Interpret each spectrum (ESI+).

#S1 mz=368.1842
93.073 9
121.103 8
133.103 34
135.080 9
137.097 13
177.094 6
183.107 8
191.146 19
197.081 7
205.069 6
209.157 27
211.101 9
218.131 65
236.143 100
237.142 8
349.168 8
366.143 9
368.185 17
Neutral losses: C5H8O4 to 236.143. Fragments with one fitting formula: 121.103 C9H13+. Candidate ion formulas, none certain: C17H26N3O6+, score 0.11. tR 181 s.

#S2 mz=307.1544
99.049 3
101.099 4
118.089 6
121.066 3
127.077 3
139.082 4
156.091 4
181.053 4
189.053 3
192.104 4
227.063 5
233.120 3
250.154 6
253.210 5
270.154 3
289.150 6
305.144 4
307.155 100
Ion formula C15H24NaO5+; adduct and structure open. Another ion of the same compound would help confirm this. tR 183 s.

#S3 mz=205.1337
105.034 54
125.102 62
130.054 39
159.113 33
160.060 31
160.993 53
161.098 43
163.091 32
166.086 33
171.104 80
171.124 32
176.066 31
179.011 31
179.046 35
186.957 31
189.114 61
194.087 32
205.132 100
Best ion formula, uncertain: C10H18N2NaO+. Another ion of the same compound would help confirm this. Some main peaks are unassigned, so the spectrum may be mixed. tR 191 s.

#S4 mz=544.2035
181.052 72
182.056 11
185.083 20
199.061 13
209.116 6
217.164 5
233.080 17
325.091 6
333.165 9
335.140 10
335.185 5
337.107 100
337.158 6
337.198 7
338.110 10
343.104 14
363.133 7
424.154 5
Ion formula C24H34NO13+; adduct and structure open. tR 197 s.

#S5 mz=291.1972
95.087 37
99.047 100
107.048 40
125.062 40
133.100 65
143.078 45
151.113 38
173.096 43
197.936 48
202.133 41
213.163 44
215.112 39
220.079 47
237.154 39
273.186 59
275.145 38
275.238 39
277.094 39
Best ion formula, uncertain: C18H27O3+. Some main peaks are unassigned, so the spectrum may be mixed. tR 215 s.

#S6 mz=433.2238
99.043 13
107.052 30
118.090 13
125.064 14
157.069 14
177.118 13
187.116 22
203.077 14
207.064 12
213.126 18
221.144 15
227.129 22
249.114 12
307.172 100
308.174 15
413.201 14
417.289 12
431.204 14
Ion formula C24H33O7+; adduct and structure open. This scan alone may not settle the call. tR 221 s.

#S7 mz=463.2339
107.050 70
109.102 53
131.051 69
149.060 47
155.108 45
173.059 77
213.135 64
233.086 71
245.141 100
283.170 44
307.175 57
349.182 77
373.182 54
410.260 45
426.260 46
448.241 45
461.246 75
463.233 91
Ion formula C25H35O8+; adduct and structure open. This scan alone may not settle the call. tR 221 s.

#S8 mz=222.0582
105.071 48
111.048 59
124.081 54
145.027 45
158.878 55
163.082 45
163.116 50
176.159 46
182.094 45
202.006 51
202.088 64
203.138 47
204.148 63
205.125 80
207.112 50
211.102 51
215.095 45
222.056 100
Best ion formula, uncertain: C9H13NNaO2S+. Another ion of the same compound would help confirm this. Some main peaks are unassigned, so the spectrum may be mixed. tR 226 s.

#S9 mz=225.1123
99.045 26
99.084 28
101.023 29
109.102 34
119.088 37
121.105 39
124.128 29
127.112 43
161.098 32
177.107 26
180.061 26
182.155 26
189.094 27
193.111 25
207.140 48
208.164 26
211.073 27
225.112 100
Best ion formula, uncertain: C10H18NaO4+. Another ion of the same compound would help confirm this. Some main peaks are unassigned, so the spectrum may be mixed. tR 231 s.

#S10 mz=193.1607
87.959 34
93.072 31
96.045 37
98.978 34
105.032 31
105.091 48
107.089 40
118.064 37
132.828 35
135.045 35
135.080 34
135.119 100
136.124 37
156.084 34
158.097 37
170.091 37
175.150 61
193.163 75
Neutral losses: H2O to 175.150. Fragments with one fitting formula: 135.119 C10H15+, 93.072 C7H9+. tR 232 s.

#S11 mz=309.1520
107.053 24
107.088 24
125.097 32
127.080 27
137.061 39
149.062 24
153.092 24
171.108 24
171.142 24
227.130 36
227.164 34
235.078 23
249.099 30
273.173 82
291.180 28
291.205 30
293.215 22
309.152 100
Neutral losses: HCl to 273.173. Fragments with one fitting formula: 107.088 C8H11+. tR 239 s.

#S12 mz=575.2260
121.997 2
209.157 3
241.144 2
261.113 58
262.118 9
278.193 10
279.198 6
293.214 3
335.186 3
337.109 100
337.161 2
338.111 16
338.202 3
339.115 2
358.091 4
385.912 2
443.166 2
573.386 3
Best ion formula, uncertain: C31H36NaO9+. Confidence 0.60. tR 245 s.

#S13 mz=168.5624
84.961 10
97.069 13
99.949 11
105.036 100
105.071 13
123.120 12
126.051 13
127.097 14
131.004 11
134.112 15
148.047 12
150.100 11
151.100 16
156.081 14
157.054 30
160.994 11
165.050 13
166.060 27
No annotation. tR 247 s.

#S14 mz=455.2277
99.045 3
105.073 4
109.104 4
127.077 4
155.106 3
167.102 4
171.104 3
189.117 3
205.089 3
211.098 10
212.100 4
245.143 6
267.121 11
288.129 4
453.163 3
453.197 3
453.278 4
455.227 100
Ion formula C21H36NaO9+; adduct and structure open. Another ion of the same compound would help confirm this. tR 259 s.

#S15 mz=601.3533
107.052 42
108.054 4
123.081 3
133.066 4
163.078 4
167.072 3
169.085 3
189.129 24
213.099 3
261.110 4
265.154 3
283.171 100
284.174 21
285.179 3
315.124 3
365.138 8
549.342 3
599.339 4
Best ion formula, uncertain: C38H49O6+. Confidence 0.80. tR 261 s.
Assigned peaks: 365.138 C22H21O5+ | 283.171 C19H23O2+ | 189.129 C13H17O+ | 163.078 C10H11O2+ | 107.052 C7H7O+

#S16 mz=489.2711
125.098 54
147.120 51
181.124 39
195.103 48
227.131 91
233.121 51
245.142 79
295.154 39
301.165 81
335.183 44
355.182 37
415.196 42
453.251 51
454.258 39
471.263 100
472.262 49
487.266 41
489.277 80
Best ion formula, uncertain: C24H41O10+. This scan alone may not settle the call. Confidence 0.74. tR 265 s.
Assigned peaks: 489.277 C24H41O10+ precursor | 471.263 C24H39O9+ (loss of H2O) | 453.251 C24H37O8+ (loss of 2 H2O) | 415.196 C20H31O9+ (loss of C4H10O) | 301.165 C15H25O6+ | 295.154 C16H23O5+ | 245.142 C12H21O5+ | 233.121 C14H17O3+ | 227.131 C12H19O4+ | 195.103 C11H15O3+ | 181.124 C11H17O2+ | 147.120 C11H15+ | 125.098 C8H13O+

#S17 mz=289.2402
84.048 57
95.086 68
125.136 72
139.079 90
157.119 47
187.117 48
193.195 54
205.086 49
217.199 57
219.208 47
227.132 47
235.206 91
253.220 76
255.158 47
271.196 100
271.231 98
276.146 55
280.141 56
Best ion formula, uncertain: C16H33O4+. This scan alone may not settle the call. Some main peaks are unassigned, so the spectrum may be mixed. tR 268 s.

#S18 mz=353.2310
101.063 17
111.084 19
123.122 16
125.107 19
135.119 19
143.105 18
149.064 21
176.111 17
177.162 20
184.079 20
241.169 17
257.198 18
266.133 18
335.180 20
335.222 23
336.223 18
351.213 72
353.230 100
Neutral losses: H2O to 335.222. Fragments with one fitting formula: 135.119 C10H15+. Candidate ion formulas, none certain: C15H33N2O7+, score 0.16. tR 272 s.

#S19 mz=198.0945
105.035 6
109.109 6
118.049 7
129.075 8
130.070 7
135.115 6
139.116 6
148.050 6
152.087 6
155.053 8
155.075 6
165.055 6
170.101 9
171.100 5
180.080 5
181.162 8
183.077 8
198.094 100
Neutral losses: CO to 170.101. tR 275 s.

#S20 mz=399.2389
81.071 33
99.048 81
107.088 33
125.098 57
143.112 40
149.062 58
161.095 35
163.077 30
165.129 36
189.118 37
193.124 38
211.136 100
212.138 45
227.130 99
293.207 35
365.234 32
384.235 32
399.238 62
Fragments with one fitting formula: 107.088 C8H11+, 81.071 C6H9+. tR 280 s.

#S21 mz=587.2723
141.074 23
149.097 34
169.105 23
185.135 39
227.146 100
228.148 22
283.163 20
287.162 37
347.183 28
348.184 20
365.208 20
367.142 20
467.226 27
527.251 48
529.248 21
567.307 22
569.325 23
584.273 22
Neutral losses: C2H4O2 to 527.251. tR 282 s.

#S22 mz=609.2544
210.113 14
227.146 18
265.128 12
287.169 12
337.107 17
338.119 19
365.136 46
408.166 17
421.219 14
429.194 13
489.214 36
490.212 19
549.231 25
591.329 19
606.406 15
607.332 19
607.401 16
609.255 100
Neutral losses: C2H4O2 to 549.231, C6H12O6 to 429.194. tR 286 s.

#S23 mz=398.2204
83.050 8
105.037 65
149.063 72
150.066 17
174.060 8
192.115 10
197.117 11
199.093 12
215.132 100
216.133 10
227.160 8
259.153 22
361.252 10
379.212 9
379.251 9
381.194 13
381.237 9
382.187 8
Best ion formula, uncertain: C20H32NO7+. Confidence 0.58. tR 301 s.
Assigned peaks: 382.187 C19H28NO7+ (loss of CH4) | 381.194 C20H29O7+ (loss of NH3) | 197.117 C11H17O3+ | 149.063 C9H9O2+ | 83.050 C5H7O+

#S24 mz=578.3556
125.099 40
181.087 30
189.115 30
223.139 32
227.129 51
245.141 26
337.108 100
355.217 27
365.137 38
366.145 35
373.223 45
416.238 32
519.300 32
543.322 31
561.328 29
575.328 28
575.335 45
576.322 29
Best ion formula, uncertain: C28H52NO11+. Another ion of the same compound would help confirm this. Confidence 0.61. tR 302 s.
Assigned peaks: 561.328 C28H49O11+ (loss of NH3) | 543.322 C28H47O10+ (loss of H2O + NH3) | 373.223 C19H33O7+ | 366.145 C14H24NO10+ | 355.217 C19H31O6+ | 245.141 C12H21O5+ | 227.129 C12H19O4+ | 189.115 C9H17O4+ | 181.087 C10H13O3+

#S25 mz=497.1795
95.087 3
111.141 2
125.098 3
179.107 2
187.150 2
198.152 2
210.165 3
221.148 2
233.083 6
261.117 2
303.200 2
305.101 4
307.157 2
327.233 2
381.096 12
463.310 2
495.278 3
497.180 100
Best ion formula, uncertain: C25H30NaO9+. Another ion of the same compound would help confirm this. Confidence 0.57. tR 304 s.
Assigned peaks: 497.180 C25H30NaO9+ precursor | 381.096 C19H18NaO7+ | 305.101 C14H18NaO6+ | 303.200 C19H27O3+ | 261.117 C15H17O4+ | 187.150 C14H19+ | 125.098 C8H13O+ | 95.087 C7H11+

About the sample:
Organism or sample type: Homo sapiens
Mass spectrometer: maXis
Preparation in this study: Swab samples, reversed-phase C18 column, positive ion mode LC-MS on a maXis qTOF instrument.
Run details: method: C18 column, positive mode, maXis; material: skin swab, head
Dataset: Surferbiome Morocco
Keywords: surferbiome, americangut
